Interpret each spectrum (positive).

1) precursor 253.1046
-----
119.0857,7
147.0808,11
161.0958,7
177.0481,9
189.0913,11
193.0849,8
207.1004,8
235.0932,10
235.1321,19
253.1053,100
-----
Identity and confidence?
Tentative composition C11H18NaO5+. RT 3.8 min.
Peak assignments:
119.0857 C9H11+
147.0808 C10H11O+
161.0958 C11H13O+ (H5NaO4 lost)
207.1004 C10H16NaO3+ (CH2O2 lost)
253.1053 C11H18NaO5+ (precursor)

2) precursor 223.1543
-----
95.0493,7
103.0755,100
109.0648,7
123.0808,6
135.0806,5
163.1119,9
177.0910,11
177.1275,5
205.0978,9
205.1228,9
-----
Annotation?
[M+H]+ of C10H22O5; a weak lead is Tetraglyme, COCCOCCOCCOCCOC or something close to it. RT 3.7 min.
Peak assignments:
95.0493 C6H7O+
103.0755 C5H11O2+
109.0648 C7H9O+
123.0808 C8H11O+
135.0806 C9H11O+ (CH12O4 lost)

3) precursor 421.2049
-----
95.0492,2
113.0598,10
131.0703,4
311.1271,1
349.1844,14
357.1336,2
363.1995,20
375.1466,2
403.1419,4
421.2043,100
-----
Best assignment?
Likely formula C17H34O10 ([M+Na]+, ion C17H34NaO10+). This ion alone may not settle the call. RT 4.1 min.
Peak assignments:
95.0492 C6H7O+
113.0598 C6H9O2+
131.0703 C6H11O3+
349.1844 C14H30NaO8+ (C3H4O2 lost)
363.1995 C15H32NaO8+ (C2H2O2 lost)
421.2043 C17H34NaO10+ (precursor)

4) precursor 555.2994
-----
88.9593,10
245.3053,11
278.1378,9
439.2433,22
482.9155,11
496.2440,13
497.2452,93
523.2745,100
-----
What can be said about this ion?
Tentative composition C23H48NaO13+. This ion alone may not settle the call. RT 4.4 min.

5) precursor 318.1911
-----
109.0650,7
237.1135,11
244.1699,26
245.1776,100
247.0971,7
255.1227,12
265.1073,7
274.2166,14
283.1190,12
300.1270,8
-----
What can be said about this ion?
Ion formula C15H28NO6+; adduct and structure open. A better scan would help confirm this. RT 3.9 min.

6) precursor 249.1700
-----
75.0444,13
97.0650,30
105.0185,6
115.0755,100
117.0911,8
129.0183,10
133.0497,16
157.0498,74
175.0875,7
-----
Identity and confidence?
Likely formula C12H24O5 ([M+H]+, ion C12H25O5+). RT 4.5 min.
Peak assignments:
75.0444 C3H7O2+
97.0650 C6H9O+
105.0185 C3H5O4+
115.0755 C6H11O2+
117.0911 C6H13O2+
133.0497 C5H9O4+

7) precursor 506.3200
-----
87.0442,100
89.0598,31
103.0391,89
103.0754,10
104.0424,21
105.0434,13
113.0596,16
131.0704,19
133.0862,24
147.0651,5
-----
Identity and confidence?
Low-mass fragments fit 133.0862 C6H13O3+, 131.0704 C6H11O3+, 113.0596 C6H9O2+, 103.0754 C5H11O2+, 103.0391 C4H7O3+, 89.0598 C4H9O2+, 87.0442 C4H7O2+. Possible markers: 133.0862 (polyethylene glycol unit), 89.0598 (polyethylene glycol unit). Formula candidates: C25H45N3NaO6+, score 0.11. RT 4.2 min.

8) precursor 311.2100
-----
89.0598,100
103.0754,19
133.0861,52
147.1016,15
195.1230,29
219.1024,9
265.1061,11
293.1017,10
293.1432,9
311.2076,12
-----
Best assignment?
Low-mass fragments fit 147.1016 C7H15O3+, 133.0861 C6H13O3+, 103.0754 C5H11O2+, 89.0598 C4H9O2+. Possible markers: 133.0861 (polyethylene glycol unit), 89.0598 (polyethylene glycol unit). RT 4.0 min.

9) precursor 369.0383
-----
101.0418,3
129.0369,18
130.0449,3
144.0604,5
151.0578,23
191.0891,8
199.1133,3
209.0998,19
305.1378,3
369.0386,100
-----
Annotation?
Formula candidates: C16H18O4PS2+, score 0.34. RT 4.4 min.

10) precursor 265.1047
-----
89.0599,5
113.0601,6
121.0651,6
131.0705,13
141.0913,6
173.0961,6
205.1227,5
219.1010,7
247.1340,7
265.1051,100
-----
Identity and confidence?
Likely formula C12H18O5 ([M+Na]+, ion C12H18NaO5+). RT 4.4 min.
Peak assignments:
89.0599 C4H9O2+
113.0601 C6H9O2+
121.0651 C8H9O+
131.0705 C6H11O3+
141.0913 C8H13O2+
173.0961 C12H13O+ (H5NaO4 lost)
265.1051 C12H18NaO5+ (precursor)

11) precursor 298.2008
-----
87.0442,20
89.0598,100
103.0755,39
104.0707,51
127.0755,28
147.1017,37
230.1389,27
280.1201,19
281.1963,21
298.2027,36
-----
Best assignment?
Tentative composition C16H28NO4+. A better scan would help confirm this. RT 4.3 min.
Peak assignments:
87.0442 C4H7O2+
103.0755 C5H11O2+
104.0707 C4H10NO2+
127.0755 C7H11O2+
147.1017 C7H15O3+
230.1389 C11H20NO4+ (C5H8 lost)
298.2027 C16H28NO4+ (precursor)

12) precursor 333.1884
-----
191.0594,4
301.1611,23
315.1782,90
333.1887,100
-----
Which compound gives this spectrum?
Likely formula C14H30O7 ([M+Na]+, ion C14H30NaO7+). Likely class: Organooxygen compounds. This ion alone may not settle the call. RT 4.4 min.
Peak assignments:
315.1782 C14H28NaO6+ (H2O lost)
333.1887 C14H30NaO7+ (precursor)

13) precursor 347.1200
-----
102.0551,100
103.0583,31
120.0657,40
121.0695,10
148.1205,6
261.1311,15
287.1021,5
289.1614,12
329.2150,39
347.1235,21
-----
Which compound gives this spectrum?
Low-mass fragments fit 120.0657 C4H10NO3+, 102.0551 C4H8NO2+. RT 4.1 min.

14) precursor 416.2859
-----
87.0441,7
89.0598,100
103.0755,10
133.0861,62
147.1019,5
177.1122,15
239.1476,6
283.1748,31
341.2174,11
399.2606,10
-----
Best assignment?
Likely formula C18H38O9 ([M+NH4]+, ion C18H42NO9+). RT 4.5 min.
Peak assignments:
87.0441 C4H7O2+
89.0598 C4H9O2+
103.0755 C5H11O2+
133.0861 C6H13O3+
147.1019 C7H15O3+
177.1122 C8H17O4+
283.1748 C12H27O7+
341.2174 C15H33O8+ (C3H9NO lost)
399.2606 C18H39O9+ (NH3 lost)
Ranked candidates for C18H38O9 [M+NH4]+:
3,6,9,12,15,18,21,24-octaoxahexacosan-1-ol, CCOCCOCCOCCOCCOCCOCCOCCOCCO 0.23
something else 0.77

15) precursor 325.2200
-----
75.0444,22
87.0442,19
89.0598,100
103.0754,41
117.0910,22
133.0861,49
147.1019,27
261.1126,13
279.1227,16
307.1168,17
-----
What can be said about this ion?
Low-mass fragments fit 117.0910 C6H13O2+, 103.0754 C5H11O2+, 89.0598 C4H9O2+, 87.0442 C4H7O2+, 75.0444 C3H7O2+. Possible markers: 89.0598 (polyethylene glycol unit). RT 4.5 min.

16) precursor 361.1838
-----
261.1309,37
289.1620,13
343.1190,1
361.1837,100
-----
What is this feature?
Tentative composition C15H30NaO8+. This ion alone may not settle the call. RT 4.5 min.
Peak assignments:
261.1309 C10H22NaO6+
289.1620 C12H26NaO6+ (C3H4O2 lost)
361.1837 C15H30NaO8+ (precursor)

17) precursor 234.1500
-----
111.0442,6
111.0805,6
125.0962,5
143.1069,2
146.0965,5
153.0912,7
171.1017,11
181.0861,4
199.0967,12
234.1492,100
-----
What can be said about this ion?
Tentative composition C14H20NO2+. RT 3.7 min.
Peak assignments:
111.0442 C6H7O2+
111.0805 C7H11O+
125.0962 C8H13O+
143.1069 C8H15O2+ (C6H5N lost)
146.0965 C10H12N+ (C4H8O2 lost)
153.0912 C9H13O2+ (C5H7N lost)
234.1492 C14H20NO2+ (precursor)

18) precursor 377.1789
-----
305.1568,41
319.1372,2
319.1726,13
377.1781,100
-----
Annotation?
Tentative composition C15H30NaO9+. RT 3.8 min.
Peak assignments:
305.1568 C12H26NaO7+ (C3H4O2 lost)
319.1372 C12H24NaO8+ (C3H6O lost)
319.1726 C13H28NaO7+ (C2H2O2 lost)
377.1781 C15H30NaO9+ (precursor)
Ranked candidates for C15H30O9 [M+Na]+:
O=C(O)CCOCCOCCOCCOCCOCCOCCO 0.43
something else 0.57

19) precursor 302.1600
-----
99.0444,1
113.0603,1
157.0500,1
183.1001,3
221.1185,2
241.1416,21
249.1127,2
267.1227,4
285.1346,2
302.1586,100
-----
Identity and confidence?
Tentative composition C14H24NO6+. The call may need more than this one scan. RT 4.2 min.

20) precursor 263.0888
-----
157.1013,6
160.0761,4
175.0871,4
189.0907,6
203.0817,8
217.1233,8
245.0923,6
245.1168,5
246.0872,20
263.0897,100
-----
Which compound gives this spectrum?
No confident match or formula. RT 3.9 min.

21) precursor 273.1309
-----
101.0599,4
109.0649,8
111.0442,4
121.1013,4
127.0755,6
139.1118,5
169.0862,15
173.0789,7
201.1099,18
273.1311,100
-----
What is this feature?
Likely formula C11H22O6 ([M+Na]+, ion C11H22NaO6+). Likely class: Carboxylic acids and derivatives. A better scan would help confirm this. RT 3.8 min.
Peak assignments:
101.0599 C5H9O2+
109.0649 C7H9O+
111.0442 C6H7O2+
121.1013 C9H13+
127.0755 C7H11O2+
139.1118 C9H15O+
169.0862 C9H13O3+
173.0789 C6H14NaO4+
201.1099 C8H18NaO4+ (C3H4O2 lost)
273.1311 C11H22NaO6+ (precursor)

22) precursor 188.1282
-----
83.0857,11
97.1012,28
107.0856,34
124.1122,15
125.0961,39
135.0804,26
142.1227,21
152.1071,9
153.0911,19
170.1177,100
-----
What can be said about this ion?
Tentatively 9-amino-9-oxononanoic acid, NC(=O)CCCCCCCC(=O)O (C9H17NO3, [M+H]+). RT 4.0 min.
Peak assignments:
83.0857 C6H11+
97.1012 C7H13+ (C2H5NO3 lost)
107.0856 C8H11+ (CH7NO3 lost)
124.1122 C8H14N+ (CH2O2 + H2O lost)
125.0961 C8H13O+ (CH5NO2 lost)
135.0804 C9H11O+ (2 H2O + NH3 lost)
142.1227 C8H16NO+ (CH2O2 lost)
152.1071 C9H14NO+ (2 H2O lost)
153.0911 C9H13O2+ (H2O + NH3 lost)
170.1177 C9H16NO2+ (H2O lost)
Ranked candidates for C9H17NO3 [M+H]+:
9-amino-9-oxononanoic acid, NC(=O)CCCCCCCC(=O)O 0.53
8-amino-7-oxononanoic acid, CC(N)C(=O)CCCCCC(=O)O 0.07
8-amino-2-methyl-8-oxooctanoic acid, CC(CCCCCC(N)=O)C(=O)O 0.05
something else 0.35

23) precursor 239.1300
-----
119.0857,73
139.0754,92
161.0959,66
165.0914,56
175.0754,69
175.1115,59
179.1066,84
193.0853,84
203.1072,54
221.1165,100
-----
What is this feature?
Low-mass fragments fit 165.0914 C10H13O2+, 119.0857 C9H11+. RT 4.2 min.

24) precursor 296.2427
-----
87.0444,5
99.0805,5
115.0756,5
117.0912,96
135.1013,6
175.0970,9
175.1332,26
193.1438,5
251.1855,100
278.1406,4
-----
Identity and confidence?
Tentatively CCOCC(C)OCC(C)OCC(C)OCC(C)O (C14H30O5, [M+NH4]+). Likely class: Organooxygen compounds. RT 4.5 min.
Peak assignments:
87.0444 C4H7O2+
99.0805 C6H11O+
115.0756 C6H11O2+
117.0912 C6H13O2+
135.1013 C6H15O3+
193.1438 C9H21O4+
251.1855 C12H27O5+ (C2H7N lost)
Ranked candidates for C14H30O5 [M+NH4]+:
CCOCC(C)OCC(C)OCC(C)OCC(C)O 0.62
2-[2-[2-(2-ethoxypropoxy)propoxy]propoxy]propan-1-ol, CCOC(C)COC(C)COC(C)COC(C)CO 0.06
something else 0.32

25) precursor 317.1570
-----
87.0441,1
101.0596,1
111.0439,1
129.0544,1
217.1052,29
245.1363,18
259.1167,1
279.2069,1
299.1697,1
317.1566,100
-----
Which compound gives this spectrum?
Likely formula C13H26O7 ([M+Na]+, ion C13H26NaO7+). RT 4.2 min.
Peak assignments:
217.1052 C8H18NaO5+
245.1363 C10H22NaO5+ (C3H4O2 lost)
317.1566 C13H26NaO7+ (precursor)
Ranked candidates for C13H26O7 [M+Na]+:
CCOCCOCCOCCOCCOCCC(=O)O 0.22
CCOC(=O)CCOCCOCCOCCOCCO 0.04
something else 0.74

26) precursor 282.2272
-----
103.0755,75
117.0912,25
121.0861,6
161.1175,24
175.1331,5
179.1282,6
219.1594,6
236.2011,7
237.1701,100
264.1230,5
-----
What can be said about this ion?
Likely formula C13H28O5 ([M+NH4]+, ion C13H32NO5+). RT 3.8 min.
Peak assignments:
103.0755 C5H11O2+
117.0912 C6H13O2+
121.0861 C5H13O3+
179.1282 C8H19O4+
219.1594 C11H23O4+ (C2H9NO lost)
237.1701 C11H25O5+ (C2H7N lost)

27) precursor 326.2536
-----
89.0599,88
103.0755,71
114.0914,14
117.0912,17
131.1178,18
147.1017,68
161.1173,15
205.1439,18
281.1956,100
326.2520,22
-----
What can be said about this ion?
Tentative composition C15H36NO6+. RT 4.2 min.
Peak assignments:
89.0599 C4H9O2+
103.0755 C5H11O2+
117.0912 C6H13O2+
147.1017 C7H15O3+
161.1173 C8H17O3+
281.1956 C13H29O6+ (C2H7N lost)
326.2520 C15H36NO6+ (precursor)

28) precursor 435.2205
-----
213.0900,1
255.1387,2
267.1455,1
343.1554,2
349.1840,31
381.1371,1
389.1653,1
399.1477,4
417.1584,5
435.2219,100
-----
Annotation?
Likely formula C18H36O10 ([M+Na]+, ion C18H36NaO10+). This ion alone may not settle the call. RT 4.4 min.
Peak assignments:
349.1840 C14H30NaO8+ (C4H6O2 lost)
435.2219 C18H36NaO10+ (precursor)

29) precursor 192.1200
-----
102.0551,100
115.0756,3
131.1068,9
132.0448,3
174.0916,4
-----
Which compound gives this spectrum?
Unknown. RT 3.8 min.

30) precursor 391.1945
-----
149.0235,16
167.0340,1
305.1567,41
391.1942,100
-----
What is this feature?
Tentative composition C16H32NaO9+. RT 4.1 min.
Peak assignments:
149.0235 C8H5O3+
305.1567 C12H26NaO7+ (C4H6O2 lost)
391.1942 C16H32NaO9+ (precursor)
Ranked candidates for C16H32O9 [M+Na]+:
O=C(O)CCCOCCOCCOCCOCCOCCOCCO (in silico) 0.13
something else 0.87

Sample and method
Sample origin: Pseudo-nitzschia subpacifica
Acquired on: Q-Exactive
Preparation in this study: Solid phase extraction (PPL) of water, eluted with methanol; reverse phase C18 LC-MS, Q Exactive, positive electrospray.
Material: culture dissolved organic matter
Extract: filtered (DOM)
Data set: Pseudonitzschia Metabolomes
Repository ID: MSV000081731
